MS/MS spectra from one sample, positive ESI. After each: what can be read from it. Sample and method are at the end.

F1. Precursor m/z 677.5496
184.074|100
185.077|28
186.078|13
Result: Best ion formula, uncertain: C37H76N2O6P+. What was isolated is the M+2 isotope of that ion. Confidence 0.62. Retention 16.0 min.

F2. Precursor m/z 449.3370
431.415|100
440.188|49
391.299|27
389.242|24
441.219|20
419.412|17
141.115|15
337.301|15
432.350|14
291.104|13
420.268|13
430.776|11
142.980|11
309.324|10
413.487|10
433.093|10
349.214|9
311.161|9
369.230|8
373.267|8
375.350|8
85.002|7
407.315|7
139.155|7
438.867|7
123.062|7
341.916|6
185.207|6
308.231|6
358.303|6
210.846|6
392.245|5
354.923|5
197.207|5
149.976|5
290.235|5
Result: Best ion formula, uncertain: C26H45N2O4+. This scan alone may not settle the call. Much of the strong signal is not assigned to this ion. Retention 16.0 min.

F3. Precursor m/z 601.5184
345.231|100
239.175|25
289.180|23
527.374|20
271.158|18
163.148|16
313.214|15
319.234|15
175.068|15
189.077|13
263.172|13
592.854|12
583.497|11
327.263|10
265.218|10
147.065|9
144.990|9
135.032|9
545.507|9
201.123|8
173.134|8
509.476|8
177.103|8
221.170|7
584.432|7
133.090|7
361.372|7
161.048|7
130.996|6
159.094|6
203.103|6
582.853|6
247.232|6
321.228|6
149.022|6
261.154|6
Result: The ion is C39H69O4+. This scan alone may not settle the call. Much of the strong signal is not assigned to this ion. Retention 15.7 min.

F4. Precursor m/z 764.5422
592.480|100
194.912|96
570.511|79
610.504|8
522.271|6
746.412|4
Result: Best ion formula, uncertain: C40H79NO10P+. This scan alone may not settle the call. Retention 16.0 min.

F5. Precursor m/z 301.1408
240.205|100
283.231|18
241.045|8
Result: Best ion formula, uncertain: C16H22NaO4+. This scan alone may not settle the call. Much of the strong signal is not assigned to this ion. Retention 15.7 min.

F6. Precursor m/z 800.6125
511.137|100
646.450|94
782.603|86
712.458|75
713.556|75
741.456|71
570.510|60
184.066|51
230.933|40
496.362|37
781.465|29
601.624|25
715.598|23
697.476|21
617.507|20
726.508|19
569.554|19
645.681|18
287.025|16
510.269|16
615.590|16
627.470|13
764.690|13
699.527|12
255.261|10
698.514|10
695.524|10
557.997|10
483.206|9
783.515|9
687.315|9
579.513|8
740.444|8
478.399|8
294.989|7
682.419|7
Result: Best ion formula, uncertain: C45H87NO8P+. This scan alone may not settle the call. Retention 15.9 min.

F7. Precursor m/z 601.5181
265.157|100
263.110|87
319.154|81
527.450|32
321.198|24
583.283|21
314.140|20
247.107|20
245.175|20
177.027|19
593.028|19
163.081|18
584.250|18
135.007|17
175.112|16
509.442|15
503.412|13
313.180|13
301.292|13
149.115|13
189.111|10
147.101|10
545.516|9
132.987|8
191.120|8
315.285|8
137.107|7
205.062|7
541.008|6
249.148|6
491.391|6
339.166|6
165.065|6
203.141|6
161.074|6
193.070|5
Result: Best ion formula, uncertain: C39H69O4+. This scan alone may not settle the call. Much of the strong signal is not assigned to this ion. Retention 15.4 min.

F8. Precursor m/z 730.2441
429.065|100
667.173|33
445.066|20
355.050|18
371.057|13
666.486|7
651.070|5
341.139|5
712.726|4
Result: Likely siloxane background ion. This scan alone may not settle the call. Confidence 0.93. Retention 16.3 min.

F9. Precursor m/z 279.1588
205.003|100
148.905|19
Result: Best ion formula, uncertain: C16H23O4+. Much of the strong signal is not assigned to this ion. Retention 16.2 min.

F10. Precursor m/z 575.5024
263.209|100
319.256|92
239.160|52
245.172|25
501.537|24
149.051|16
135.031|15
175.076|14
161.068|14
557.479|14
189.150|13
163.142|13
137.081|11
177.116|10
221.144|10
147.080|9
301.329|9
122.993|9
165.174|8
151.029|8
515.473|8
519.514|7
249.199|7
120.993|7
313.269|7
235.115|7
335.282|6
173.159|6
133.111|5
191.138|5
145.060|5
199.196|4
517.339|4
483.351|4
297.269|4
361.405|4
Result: Best ion formula, uncertain: C37H67O4+. This scan alone may not settle the call. Much of the strong signal is not assigned to this ion. Retention 15.2 min.

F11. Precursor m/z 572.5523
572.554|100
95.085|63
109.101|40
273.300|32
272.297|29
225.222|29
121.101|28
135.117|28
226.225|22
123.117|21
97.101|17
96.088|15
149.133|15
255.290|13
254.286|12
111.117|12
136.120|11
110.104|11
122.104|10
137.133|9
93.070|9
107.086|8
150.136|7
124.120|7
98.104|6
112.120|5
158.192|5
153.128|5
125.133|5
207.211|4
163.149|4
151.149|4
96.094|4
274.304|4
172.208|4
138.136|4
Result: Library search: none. No confident formula. Small ions: 163.149 C12H19+, 153.128 C10H17O+, 151.149 C11H19+, 149.133 C11H17+, 137.133 C10H17+, 135.117 C10H15+, 125.133 C9H17+, 123.117 C9H15+, 121.101 C9H13+, 111.117 C8H15+, 109.101 C8H13+, 107.086 C8H11+, 97.101 C7H13+, 95.085 C7H11+, 93.070 C7H9+. Retention 15.9 min.

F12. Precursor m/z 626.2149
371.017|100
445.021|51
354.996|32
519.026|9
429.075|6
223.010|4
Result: Likely siloxane background ion. This scan alone may not settle the call. Confidence 0.93. Retention 16.2 min.

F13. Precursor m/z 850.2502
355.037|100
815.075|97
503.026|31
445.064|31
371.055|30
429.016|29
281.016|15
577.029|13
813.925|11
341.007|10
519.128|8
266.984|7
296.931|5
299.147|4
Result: Likely siloxane background ion. This scan alone may not settle the call. Confidence 0.93. Retention 15.6 min.

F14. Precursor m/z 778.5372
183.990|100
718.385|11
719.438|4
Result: Best ion formula, uncertain: C44H77NO8P+. Much of the strong signal is not assigned to this ion. Retention 16.1 min.

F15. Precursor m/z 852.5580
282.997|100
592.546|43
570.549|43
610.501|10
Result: Best ion formula, uncertain: C43H83NO13P+. Another ion of the same compound would help confirm this. Retention 15.5 min.

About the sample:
Species: Homo sapiens
MS platform: LTQ Velos ETD
Sample: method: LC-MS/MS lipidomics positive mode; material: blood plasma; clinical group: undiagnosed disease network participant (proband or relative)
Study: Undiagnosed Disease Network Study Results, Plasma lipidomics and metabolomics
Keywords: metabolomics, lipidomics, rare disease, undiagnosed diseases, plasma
